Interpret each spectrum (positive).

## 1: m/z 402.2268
105.0715; 3% | 133.0650; 100% <C9H9O+> | 171.1170; 4% | 233.1194; 1% | 235.1324; 3% | 251.1282; 61% <C14H19O4+> | 321.1837; 1% | 339.1953; 2% | 367.1918; 3% | 385.2024; 16% <C23H29O5+> | 402.2216; 4%
Assignment: Ion formula probably C23H32NO5+. It comes off at 0.9 min.

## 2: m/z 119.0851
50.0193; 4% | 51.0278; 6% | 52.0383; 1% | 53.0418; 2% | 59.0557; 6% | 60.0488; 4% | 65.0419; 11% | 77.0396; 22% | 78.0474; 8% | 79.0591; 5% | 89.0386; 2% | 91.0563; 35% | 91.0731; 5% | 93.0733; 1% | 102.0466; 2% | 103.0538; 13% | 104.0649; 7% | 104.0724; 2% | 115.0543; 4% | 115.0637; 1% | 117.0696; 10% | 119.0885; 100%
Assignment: Fragments with one fitting formula: 117.0696 C9H9+, 103.0538 C8H7+, 77.0396 C6H5+. Formula: undetermined. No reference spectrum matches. It comes off at 0.6 min.

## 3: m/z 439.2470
111.0444; 6% <C6H7O2+> | 113.0603; 5% <C6H9O2+> | 117.0728; 1% | 119.0853; 100% <C9H11+> | 133.0656; 12% <C9H9O+> | 133.0716; 4% | 214.9029; 7% | 214.9534; 7% | 240.1535; 6% | 256.9664; 13% | 261.1105; 52% <C15H17O4+> | 262.9864; 8% | 263.1306; 10% | 305.1723; 7% | 338.2188; 2% | 439.2479; 85% <C27H35O5+ (precursor)>
Assignment: Ion formula probably C27H35O5+. It comes off at 1.1 min.

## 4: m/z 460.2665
57.0789; 1% | 69.0377; 1% | 81.0399; 1% | 91.0535; 1% | 104.0664; 1% | 107.0869; 2% | 119.0867; 42% <C9H11+> | 119.1077; 2% | 129.0564; 2% | 133.0625; 2% | 133.0679; 1% | 135.0798; 8% <C9H11O+> | 147.0670; 1% | 155.1105; 1% | 249.1064; 1% | 271.1914; 2% <C15H27O4+> | 279.1288; 1% | 281.1420; 4% | 291.1252; 2% | 295.1119; 1% | 299.2216; 4% <C17H31O4+> | 309.1369; 1% | 327.2548; 3% | 342.1894; 1% | 355.2772; 3% | 415.2127; 37% <C24H31O6+> | 443.2079; 34% | 460.2688; 100% <C26H38NO6+ (precursor)>
Assignment: Ion formula probably C26H38NO6+. It comes off at 0.6 min.

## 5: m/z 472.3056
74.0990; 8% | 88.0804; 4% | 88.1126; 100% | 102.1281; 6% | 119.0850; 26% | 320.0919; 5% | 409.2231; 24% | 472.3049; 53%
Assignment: Fragments with one fitting formula: 102.1281 C6H16N+, 88.1126 C5H14N+. Candidate ion formulas, none certain: C28H42NO5+ (76% of fragment height). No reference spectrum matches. It comes off at 0.9 min.

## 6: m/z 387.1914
57.0741; 1% | 71.0513; 1% | 83.0519; 4% | 84.0552; 1% | 105.0705; 1% | 147.1193; 1% | 175.0158; 40% | 227.0492; 3% | 231.0787; 5% | 257.0592; 2% | 258.0598; 2% | 275.0683; 10% <C13H11N2O5+> | 313.1220; 8% | 314.1240; 24% | 330.0764; 1% | 331.1313; 97% <C17H19N2O5+> | 369.1812; 1% | 370.1867; 33% <C21H26N2O4+•> | 387.1923; 100% <C21H27N2O5+ (precursor)>
Assignment: Ion formula probably C21H27N2O5+. Another ion of the same compound would help confirm this. It comes off at 0.8 min.

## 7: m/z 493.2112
59.0641; 19% | 83.0529; 2% | 97.0749; 1% | 147.0210; 2% | 165.0308; 3% | 175.0158; 4% | 181.0266; 2% | 227.0450; 2% | 231.0782; 3% | 275.0613; 1% | 313.1171; 2% | 321.0310; 2% | 331.1315; 38% | 339.0417; 8% <C11H17O8P2+> | 364.1725; 2% | 377.0888; 14% | 387.1945; 15% | 387.2187; 2% | 395.1023; 38% <C15H25O8P2+> | 414.9417; 1% | 433.1496; 19% | 437.1392; 2% | 437.1586; 2% | 449.7059; 2% | 451.1652; 100% <C19H33O8P2+> | 475.1333; 2% | 476.2999; 4% | 493.2142; 94% <C22H39O8P2+ (precursor)>
Assignment: Ion formula probably C22H39O8P2+. Another ion of the same compound would help confirm this. It comes off at 0.9 min.

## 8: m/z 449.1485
57.0706; 1% | 83.0566; 2% | 133.0615; 3% | 141.0687; 1% | 147.1131; 3% | 147.1353; 2% | 163.0085; 1% | 163.0202; 4% | 175.0109; 1% | 227.0479; 4% | 260.9946; 9% <C5H11O8P2+> | 282.9599; 1% | 337.0229; 33% <C11H15O8P2+> | 393.0862; 75% <C15H23O8P2+> | 393.1642; 1% | 449.1479; 100% <C19H31O8P2+ (precursor)>
Assignment: Ion formula probably C19H31O8P2+. This scan alone may not settle the call. It comes off at 0.9 min.
Candidates for C19H30O8P2 [M+H]+, with the chance of each: CC(C)(C)c1ccc(OP2(=O)OCC3(COP(=O)(O)OC3)CO2)c(C(C)(C)C)c1: 0.32 | none of these: 0.68

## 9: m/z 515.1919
59.0631; 15% | 100.1129; 4% | 101.1145; 1% | 119.0840; 2% | 173.0769; 1% | 189.0220; 1% | 205.0251; 1% | 266.9892; 1% | 281.1519; 1% | 372.2220; 1% | 409.1735; 22% | 416.2135; 3% | 417.0777; 1% | 417.0924; 1% | 453.1458; 1% | 453.1626; 3% | 455.1618; 3% | 471.1783; 1% | 473.1472; 41% <C19H32NaO8P2+> | 473.1941; 1% | 497.3676; 1% | 498.3692; 1% | 498.3793; 2% | 515.1931; 100% <C22H38NaO8P2+ (precursor)>
Assignment: Ion formula probably C22H38NaO8P2+. Another ion of the same compound would help confirm this. It comes off at 0.9 min.

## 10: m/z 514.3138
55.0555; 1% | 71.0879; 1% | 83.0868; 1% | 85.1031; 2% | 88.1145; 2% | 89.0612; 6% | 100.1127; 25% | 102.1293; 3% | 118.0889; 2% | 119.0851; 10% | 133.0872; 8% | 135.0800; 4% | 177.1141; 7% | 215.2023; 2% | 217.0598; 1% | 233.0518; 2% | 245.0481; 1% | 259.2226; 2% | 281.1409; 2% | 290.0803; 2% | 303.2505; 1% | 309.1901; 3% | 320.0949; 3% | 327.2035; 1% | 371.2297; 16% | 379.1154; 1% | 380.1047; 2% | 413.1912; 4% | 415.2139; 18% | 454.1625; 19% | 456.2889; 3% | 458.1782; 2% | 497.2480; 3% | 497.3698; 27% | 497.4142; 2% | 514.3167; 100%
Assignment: Fragments with one fitting formula: 119.0851 C9H11+, 100.1127 C6H14N+, 83.0868 C6H11+, 55.0555 C4H7+. Formula: undetermined. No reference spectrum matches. It comes off at 0.9 min.

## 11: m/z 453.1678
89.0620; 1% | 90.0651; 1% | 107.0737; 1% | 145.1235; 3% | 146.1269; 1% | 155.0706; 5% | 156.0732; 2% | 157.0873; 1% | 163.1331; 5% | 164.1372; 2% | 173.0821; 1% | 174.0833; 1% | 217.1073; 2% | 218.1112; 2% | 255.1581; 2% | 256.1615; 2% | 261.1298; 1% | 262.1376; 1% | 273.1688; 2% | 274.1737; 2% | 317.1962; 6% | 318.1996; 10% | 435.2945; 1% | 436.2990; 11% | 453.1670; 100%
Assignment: Fragments with one fitting formula: 163.1331 C8H19O3+, 145.1235 C8H17O2+. Formula: undetermined. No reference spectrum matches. It comes off at 0.9 min.

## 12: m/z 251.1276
77.0485; 3% | 79.0548; 3% | 83.0496; 3% | 105.0686; 14% | 130.9807; 2% | 131.9605; 2% | 133.0651; 100% <C9H9O+> | 149.0199; 10% | 151.0752; 4% | 177.0536; 2% | 251.1270; 22% <C14H19O4+ (precursor)>
Assignment: C14H19O4+; most likely C14H18O4 as [M+H]+. No structure assigned. Class: Benzene and substituted derivatives. It comes off at 1.0 min.

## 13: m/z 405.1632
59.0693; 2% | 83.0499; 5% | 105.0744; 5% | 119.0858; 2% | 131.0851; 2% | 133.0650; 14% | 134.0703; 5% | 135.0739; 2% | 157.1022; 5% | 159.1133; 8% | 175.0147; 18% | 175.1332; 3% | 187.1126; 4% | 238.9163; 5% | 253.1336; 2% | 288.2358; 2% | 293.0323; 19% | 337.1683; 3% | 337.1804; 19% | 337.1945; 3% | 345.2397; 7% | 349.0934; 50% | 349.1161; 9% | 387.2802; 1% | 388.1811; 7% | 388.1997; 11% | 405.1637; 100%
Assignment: Fragments with one fitting formula: 157.1022 C12H13+, 83.0499 C5H7O+. Formula: undetermined. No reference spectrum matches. It comes off at 0.9 min.

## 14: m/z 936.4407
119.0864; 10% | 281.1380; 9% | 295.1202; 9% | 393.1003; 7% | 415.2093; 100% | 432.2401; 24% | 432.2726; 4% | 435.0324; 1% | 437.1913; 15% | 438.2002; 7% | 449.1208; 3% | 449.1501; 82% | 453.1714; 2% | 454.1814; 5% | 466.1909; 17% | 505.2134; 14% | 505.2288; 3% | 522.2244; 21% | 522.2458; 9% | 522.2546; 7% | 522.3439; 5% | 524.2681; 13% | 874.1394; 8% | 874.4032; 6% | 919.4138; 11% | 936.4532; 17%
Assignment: Mass differences fit NH3 to 919.4138. Fragments with one fitting formula: 119.0864 C9H11+. Formula: undetermined. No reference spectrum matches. It comes off at 0.9 min.

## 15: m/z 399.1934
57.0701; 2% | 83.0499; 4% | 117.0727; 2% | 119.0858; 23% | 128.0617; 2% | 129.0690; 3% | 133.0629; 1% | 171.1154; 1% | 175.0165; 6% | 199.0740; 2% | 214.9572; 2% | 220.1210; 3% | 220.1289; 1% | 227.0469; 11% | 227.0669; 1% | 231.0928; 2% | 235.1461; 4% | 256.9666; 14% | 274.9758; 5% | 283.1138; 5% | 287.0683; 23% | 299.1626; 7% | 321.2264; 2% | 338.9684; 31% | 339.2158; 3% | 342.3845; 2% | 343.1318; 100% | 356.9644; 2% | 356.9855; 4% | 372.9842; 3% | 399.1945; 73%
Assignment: Mass differences fit C4H8 to 343.1318. Fragments with one fitting formula: 119.0858 C9H11+. Formula: undetermined. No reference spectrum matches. It comes off at 1.0 min.

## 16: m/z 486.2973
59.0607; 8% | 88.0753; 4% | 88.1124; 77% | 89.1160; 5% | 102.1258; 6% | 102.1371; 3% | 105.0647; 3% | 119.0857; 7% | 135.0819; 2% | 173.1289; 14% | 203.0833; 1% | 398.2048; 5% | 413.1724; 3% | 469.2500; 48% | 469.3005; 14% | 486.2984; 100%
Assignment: Fragments with one fitting formula: 119.0857 C9H11+, 88.1124 C5H14N+, 88.0753 C4H10NO+, 59.0607 C2H7N2+. Formula: undetermined. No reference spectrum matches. It comes off at 1.0 min.

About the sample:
Organism: Homo sapiens
Method: positive mode
Material: vitreous body
Clinical group: epiretinal membrane
Study: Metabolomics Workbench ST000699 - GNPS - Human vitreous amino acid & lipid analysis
